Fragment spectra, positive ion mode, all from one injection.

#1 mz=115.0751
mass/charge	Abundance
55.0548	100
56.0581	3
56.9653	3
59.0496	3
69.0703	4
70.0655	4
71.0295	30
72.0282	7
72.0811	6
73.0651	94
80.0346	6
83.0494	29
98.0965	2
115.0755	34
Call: Likely formula C6H10O2 ([M+H]+, ion C6H11O2+). RT = 192 s.
Fragment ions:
m/z 55.0548 C4H7+ (C2H4O2 lost)
m/z 73.0651 C4H9O+ (C2H2O lost)
m/z 83.0494 C5H7O+ (CH4O lost)
m/z 115.0755 C6H11O2+ (precursor)

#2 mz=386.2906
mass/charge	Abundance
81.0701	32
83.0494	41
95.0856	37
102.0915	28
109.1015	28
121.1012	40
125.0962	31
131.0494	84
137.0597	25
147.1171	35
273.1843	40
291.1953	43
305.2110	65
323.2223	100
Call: Ion formula probably C21H40NO5+. RT = 197 s.
Fragment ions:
m/z 81.0701 C6H9+
m/z 83.0494 C5H7O+
m/z 95.0856 C7H11+
m/z 109.1015 C8H13+
m/z 121.1012 C9H13+
m/z 125.0962 C8H13O+
m/z 131.0494 C9H7O+
m/z 137.0597 C8H9O2+
m/z 147.1171 C11H15+
m/z 273.1843 C18H25O2+
m/z 291.1953 C18H27O3+ (C3H13NO2 lost)
m/z 305.2110 C19H29O3+ (C2H11NO2 lost)
m/z 323.2223 C19H31O4+ (C2H9NO lost)

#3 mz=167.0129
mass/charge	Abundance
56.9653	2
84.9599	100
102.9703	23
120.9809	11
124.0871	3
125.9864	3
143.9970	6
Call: Likely inorganic or metal-containing ion. RT = 200 s

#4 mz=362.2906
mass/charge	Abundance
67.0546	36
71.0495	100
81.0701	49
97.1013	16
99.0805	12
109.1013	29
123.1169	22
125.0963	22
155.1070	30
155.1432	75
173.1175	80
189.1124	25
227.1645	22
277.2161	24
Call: A weak lead: FA 19:1;O3, C19H36O5, [M+NH4]+. RT = 206 s.
Fragment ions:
m/z 67.0546 C5H7+
m/z 71.0495 C4H7O+
m/z 81.0701 C6H9+
m/z 97.1013 C7H13+
m/z 99.0805 C6H11O+
m/z 109.1013 C8H13+
m/z 123.1169 C9H15+
m/z 125.0963 C8H13O+
m/z 155.1070 C9H15O2+
m/z 155.1432 C10H19O+
m/z 173.1175 C9H17O3+
m/z 189.1124 C9H17O4+
m/z 277.2161 C18H29O2+ (CH11NO3 lost)

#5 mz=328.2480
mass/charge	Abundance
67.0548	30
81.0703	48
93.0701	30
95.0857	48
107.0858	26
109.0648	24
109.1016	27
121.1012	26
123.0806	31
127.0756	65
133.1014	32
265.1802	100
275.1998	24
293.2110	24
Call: Tentatively Sterebin A, CC(=O)C=CC1C(C)(O)C(O)C(O)C2C(C)(C)CCCC21C or a related isomer (C18H30O4, [M+NH4]+). RT = 208 s.
Ranked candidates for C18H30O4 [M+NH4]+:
Sterebin A, CC(=O)C=CC1C(C)(O)C(O)C(O)C2C(C)(C)CCCC21C, p=0.33
something else, p=0.67
Fragment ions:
m/z 67.0548 C5H7+
m/z 81.0703 C6H9+
m/z 93.0701 C7H9+
m/z 95.0857 C7H11+
m/z 107.0858 C8H11+
m/z 109.0648 C7H9O+
m/z 109.1016 C8H13+
m/z 121.1012 C9H13+
m/z 123.0806 C8H11O+
m/z 127.0756 C7H11O2+
m/z 133.1014 C10H13+
m/z 265.1802 C16H25O3+ (C2H9NO lost)
m/z 275.1998 C18H27O2+ (2 H2O + NH3 lost)
m/z 293.2110 C18H29O3+ (H2O + NH3 lost)

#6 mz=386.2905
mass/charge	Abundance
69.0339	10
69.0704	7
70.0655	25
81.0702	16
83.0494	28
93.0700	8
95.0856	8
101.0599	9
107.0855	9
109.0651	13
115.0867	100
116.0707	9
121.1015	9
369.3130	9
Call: The ion is C21H40NO5+. This scan alone may not settle the call. Much of the strong signal is not assigned to this ion. RT = 225 s

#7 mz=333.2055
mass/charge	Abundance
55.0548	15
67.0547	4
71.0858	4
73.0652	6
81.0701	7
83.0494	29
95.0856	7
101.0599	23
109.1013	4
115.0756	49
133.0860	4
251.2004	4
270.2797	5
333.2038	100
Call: Likely formula C18H30O4 ([M+Na]+, ion C18H30NaO4+). This scan alone may not settle the call. RT = 226 s.
Fragment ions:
m/z 55.0548 C4H7+
m/z 67.0547 C5H7+
m/z 71.0858 C5H11+
m/z 73.0652 C4H9O+
m/z 81.0701 C6H9+
m/z 83.0494 C5H7O+
m/z 95.0856 C7H11+
m/z 101.0599 C5H9O2+
m/z 109.1013 C8H13+
m/z 115.0756 C6H11O2+
m/z 251.2004 C16H27O2+ (C2H3NaO2 lost)
m/z 333.2038 C18H30NaO4+ (precursor)

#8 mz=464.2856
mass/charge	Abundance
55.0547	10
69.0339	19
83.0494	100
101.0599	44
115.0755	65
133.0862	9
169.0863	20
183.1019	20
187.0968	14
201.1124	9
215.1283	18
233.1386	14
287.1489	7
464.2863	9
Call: Tentatively CCCCC(O)CC(=O)OC(CCC)CC(=O)OC(CC)CC(=O)OC(C)CC(=O)O or a related isomer (C22H38O9, [M+NH4]+). RT = 226 s.
Fragment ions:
m/z 55.0547 C4H7+
m/z 69.0339 C4H5O+
m/z 83.0494 C5H7O+
m/z 101.0599 C5H9O2+
m/z 115.0755 C6H11O2+
m/z 133.0862 C6H13O3+
m/z 169.0863 C9H13O3+
m/z 183.1019 C10H15O3+
m/z 187.0968 C9H15O4+
m/z 201.1124 C10H17O4+
m/z 215.1283 C11H19O4+
m/z 233.1386 C11H21O5+
m/z 287.1489 C14H23O6+
m/z 464.2863 C22H42NO9+ (precursor)

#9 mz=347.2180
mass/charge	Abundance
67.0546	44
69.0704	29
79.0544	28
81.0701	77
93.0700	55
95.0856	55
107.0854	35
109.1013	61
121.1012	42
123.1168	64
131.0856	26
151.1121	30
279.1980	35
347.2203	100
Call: Likely formula C19H32O4 ([M+Na]+, ion C19H32NaO4+). RT = 235 s.
Fragment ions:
m/z 67.0546 C5H7+
m/z 69.0704 C5H9+
m/z 79.0544 C6H7+
m/z 81.0701 C6H9+
m/z 93.0700 C7H9+
m/z 95.0856 C7H11+
m/z 107.0854 C8H11+
m/z 109.1013 C8H13+
m/z 121.1012 C9H13+
m/z 123.1168 C9H15+
m/z 131.0856 C10H11+
m/z 151.1121 C10H15O+
m/z 347.2203 C19H32NaO4+ (precursor)

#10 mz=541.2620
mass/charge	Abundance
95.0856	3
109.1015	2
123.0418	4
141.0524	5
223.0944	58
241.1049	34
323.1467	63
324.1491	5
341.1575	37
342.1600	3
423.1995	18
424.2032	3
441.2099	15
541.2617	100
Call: Likely formula C25H42O11 ([M+Na]+, ion C25H42NaO11+). Likely class: Carboxylic acids and derivatives. RT = 236 s.
Fragment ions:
m/z 95.0856 C7H11+
m/z 123.0418 C5H8NaO2+
m/z 141.0524 C5H10NaO3+
m/z 223.0944 C10H16NaO4+
m/z 241.1049 C10H18NaO5+
m/z 323.1467 C15H24NaO6+
m/z 341.1575 C15H26NaO7+
m/z 541.2617 C25H42NaO11+ (precursor)

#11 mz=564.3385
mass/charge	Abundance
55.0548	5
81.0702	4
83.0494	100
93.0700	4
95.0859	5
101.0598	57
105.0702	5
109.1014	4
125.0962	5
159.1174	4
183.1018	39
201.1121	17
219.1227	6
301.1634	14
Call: Tentative formulas, best first: C27H50NO11+ (100% of fragment height). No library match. RT = 236 s

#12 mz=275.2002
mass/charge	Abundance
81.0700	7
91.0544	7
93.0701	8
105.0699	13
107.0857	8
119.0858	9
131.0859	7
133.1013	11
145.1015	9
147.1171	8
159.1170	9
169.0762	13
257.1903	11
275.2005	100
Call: The ion is C18H27O2+. RT = 245 s.
Ranked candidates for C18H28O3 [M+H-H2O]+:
FA 18:4+1O, CCC=CCC1C(=O)C=CC1CCCCCCCC(=O)O, p=0.12
10-OPDA, CCC=CCC1C=CC(=O)C1CCCCCCCC(=O)O, p=0.03
something else, p=0.85
Fragment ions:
m/z 81.0700 C6H9+
m/z 91.0544 C7H7+
m/z 93.0701 C7H9+
m/z 105.0699 C8H9+
m/z 107.0857 C8H11+
m/z 119.0858 C9H11+
m/z 131.0859 C10H11+
m/z 133.1013 C10H13+
m/z 145.1015 C11H13+
m/z 147.1171 C11H15+
m/z 159.1170 C12H15+
m/z 257.1903 C18H25O+ (H2O lost)
m/z 275.2005 C18H27O2+ (precursor)

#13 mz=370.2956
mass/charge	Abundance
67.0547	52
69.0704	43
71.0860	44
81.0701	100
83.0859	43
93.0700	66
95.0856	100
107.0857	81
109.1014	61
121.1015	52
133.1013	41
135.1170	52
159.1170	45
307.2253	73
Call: Likely formula C21H36O4 ([M+NH4]+, ion C21H40NO4+). RT = 249 s.
Fragment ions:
m/z 67.0547 C5H7+
m/z 69.0704 C5H9+
m/z 71.0860 C5H11+
m/z 81.0701 C6H9+
m/z 83.0859 C6H11+
m/z 93.0700 C7H9+
m/z 95.0856 C7H11+
m/z 107.0857 C8H11+
m/z 109.1014 C8H13+
m/z 121.1015 C9H13+
m/z 133.1013 C10H13+
m/z 135.1170 C10H15+
m/z 159.1170 C12H15+
m/z 307.2253 C19H31O3+ (C2H9NO lost)

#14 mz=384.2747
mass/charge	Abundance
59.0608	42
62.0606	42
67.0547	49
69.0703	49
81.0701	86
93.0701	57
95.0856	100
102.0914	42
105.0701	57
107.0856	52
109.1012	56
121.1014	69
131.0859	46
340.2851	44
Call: The ion is C21H38NO5+. This scan alone may not settle the call. RT = 251 s.
Fragment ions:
m/z 67.0547 C5H7+
m/z 69.0703 C5H9+
m/z 81.0701 C6H9+
m/z 93.0701 C7H9+
m/z 95.0856 C7H11+
m/z 105.0701 C8H9+
m/z 107.0856 C8H11+
m/z 109.1012 C8H13+
m/z 121.1014 C9H13+
m/z 131.0859 C10H11+
m/z 340.2851 C20H38NO3+ (CO2 lost)

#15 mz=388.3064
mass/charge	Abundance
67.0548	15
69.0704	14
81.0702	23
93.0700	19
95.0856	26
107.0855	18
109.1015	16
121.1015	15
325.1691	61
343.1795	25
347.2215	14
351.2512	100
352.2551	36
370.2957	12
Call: Likely formula C21H38O5 ([M+NH4]+, ion C21H42NO5+). Much of the strong signal is not assigned to this ion. RT = 254 s

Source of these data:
Source given for the study: environmental samples
Acquired on: Q Exactive
Preparation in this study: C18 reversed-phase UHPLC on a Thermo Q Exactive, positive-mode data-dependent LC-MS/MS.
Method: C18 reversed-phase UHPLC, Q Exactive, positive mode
Project: EMP 500 Metabolomics
